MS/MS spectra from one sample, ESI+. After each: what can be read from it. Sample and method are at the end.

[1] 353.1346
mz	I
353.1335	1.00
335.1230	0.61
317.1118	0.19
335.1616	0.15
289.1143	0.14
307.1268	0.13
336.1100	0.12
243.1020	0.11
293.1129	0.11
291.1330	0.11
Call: Precursor loses H2O to 335.1230, C2H4O2 to 293.1129. Best ion formula, uncertain: C16H21N2O7+. Eluted at 2.1 min.

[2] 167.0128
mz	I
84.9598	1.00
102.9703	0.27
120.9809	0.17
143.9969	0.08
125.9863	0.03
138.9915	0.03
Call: Reads as inorganic or metal-containing ion. Eluted at 2.1 min.

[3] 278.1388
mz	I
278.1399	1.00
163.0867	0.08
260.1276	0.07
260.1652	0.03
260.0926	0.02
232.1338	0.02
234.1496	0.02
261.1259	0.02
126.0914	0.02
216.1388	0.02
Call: Precursor loses H2O to 260.1276, CO2 to 234.1496, CH2O2 to 232.1338. C15H20NO4+; most likely C15H19NO4 as [M+H]+. No structure assigned. Eluted at 2.1 min.

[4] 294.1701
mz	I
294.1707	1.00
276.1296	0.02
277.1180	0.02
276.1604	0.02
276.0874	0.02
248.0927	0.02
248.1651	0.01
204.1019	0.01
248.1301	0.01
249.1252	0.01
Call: Precursor loses H2O to 276.1604, CH2O2 to 248.1651. Best ion formula, uncertain: C16H24NO4+. Eluted at 2.2 min.

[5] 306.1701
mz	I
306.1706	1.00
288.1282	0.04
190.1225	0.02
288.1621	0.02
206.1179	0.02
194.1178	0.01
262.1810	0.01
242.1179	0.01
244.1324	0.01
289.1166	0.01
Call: Precursor loses CO2 to 262.1810. Best ion formula, uncertain: C17H24NO4+. Eluted at 2.2 min.

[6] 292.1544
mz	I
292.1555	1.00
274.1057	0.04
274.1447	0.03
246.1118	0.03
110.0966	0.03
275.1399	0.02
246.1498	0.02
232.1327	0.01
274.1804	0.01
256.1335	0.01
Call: Precursor loses H2O to 274.1447, CH2O2 to 246.1498, C2H6O to 246.1118, C2H4O2 to 232.1327. C16H22NO4+; most likely C16H21NO4 as [M+H]+. No structure assigned. This scan alone may not settle the call. Eluted at 2.2 min.
Possible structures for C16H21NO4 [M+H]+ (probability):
- 15% 4-cyano-4-(3,4-dimethoxyphenyl)-5-methylhexanoic acid, COc1ccc(C(C#N)(CCC(=O)O)C(C)C)cc1OC
- 85% other

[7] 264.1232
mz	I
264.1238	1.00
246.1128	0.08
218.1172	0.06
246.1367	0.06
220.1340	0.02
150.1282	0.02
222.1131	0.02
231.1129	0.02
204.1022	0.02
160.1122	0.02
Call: Precursor loses H2O to 246.1128, C2H2O to 222.1131, CO2 to 220.1340, CH2O2 to 218.1172. C14H18NO4+; most likely C14H17NO4 as [M+H]+. No structure assigned. Eluted at 2.2 min.

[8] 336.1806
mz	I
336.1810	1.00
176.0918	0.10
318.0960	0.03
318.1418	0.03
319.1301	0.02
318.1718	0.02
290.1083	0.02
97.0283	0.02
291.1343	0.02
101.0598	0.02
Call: Best ion formula, uncertain: C18H26NO5+. This scan alone may not settle the call. Eluted at 2.2 min.

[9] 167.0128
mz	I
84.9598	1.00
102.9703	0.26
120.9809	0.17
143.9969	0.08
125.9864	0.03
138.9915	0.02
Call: Reads as inorganic or metal-containing ion. Eluted at 2.2 min.

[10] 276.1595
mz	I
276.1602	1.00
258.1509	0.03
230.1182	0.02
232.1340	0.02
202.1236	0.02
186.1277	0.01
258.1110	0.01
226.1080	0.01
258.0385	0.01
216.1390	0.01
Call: Precursor loses C2H6O to 230.1182, C2H4O2 to 216.1390. Ion formula C16H22NO3+; adduct and structure open. Eluted at 2.2 min.
Possible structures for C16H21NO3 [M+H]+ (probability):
- 14% Annotine, CC12CC34C5CCCN3CC=CC4(O)C1CC5OC2=O
- 5% CCc1c(C)n(CCCO)c2c(C(=O)O)c(C)ccc12
- 81% other

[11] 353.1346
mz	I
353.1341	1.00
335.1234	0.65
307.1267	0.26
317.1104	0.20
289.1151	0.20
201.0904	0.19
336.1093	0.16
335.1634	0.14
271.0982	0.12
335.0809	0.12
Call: Precursor loses NH3 to 336.1093, H2O to 335.1234. Best ion formula, uncertain: C16H21N2O7+. Eluted at 2.2 min.

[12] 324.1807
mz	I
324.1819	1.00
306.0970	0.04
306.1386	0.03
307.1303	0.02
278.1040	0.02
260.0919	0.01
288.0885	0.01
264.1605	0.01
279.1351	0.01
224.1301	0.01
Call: Precursor loses C2H4O2 to 264.1605. Best ion formula, uncertain: C17H26NO5+. This scan alone may not settle the call. Eluted at 2.2 min.

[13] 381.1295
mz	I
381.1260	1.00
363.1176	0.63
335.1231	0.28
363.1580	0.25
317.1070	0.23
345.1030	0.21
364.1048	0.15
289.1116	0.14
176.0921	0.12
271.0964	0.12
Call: Precursor loses CH2O2 to 335.1231. No confident formula. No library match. Eluted at 2.2 min.

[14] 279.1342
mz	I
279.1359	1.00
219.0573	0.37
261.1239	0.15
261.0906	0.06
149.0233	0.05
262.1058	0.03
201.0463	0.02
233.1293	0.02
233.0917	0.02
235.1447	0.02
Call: Precursor loses H2O to 261.1239. No confident formula. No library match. Eluted at 2.3 min.

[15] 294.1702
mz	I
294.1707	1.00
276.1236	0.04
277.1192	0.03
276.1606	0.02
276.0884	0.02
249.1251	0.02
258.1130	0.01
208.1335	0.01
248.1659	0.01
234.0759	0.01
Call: Precursor loses H2O to 276.1606, CH2O2 to 248.1659. Main product ions: 276.1606 C16H22NO3+, 208.1335 C12H18NO2+. Best ion formula, uncertain: C16H24NO4+. Eluted at 2.3 min.

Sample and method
Source given for the study: environmental samples
MS platform: Q Exactive
Extract: solid phase extraction (PPL), methanol
Method: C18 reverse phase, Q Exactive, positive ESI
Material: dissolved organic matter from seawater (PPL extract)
Title: Lab ETNP 2017 and 2018
Accession: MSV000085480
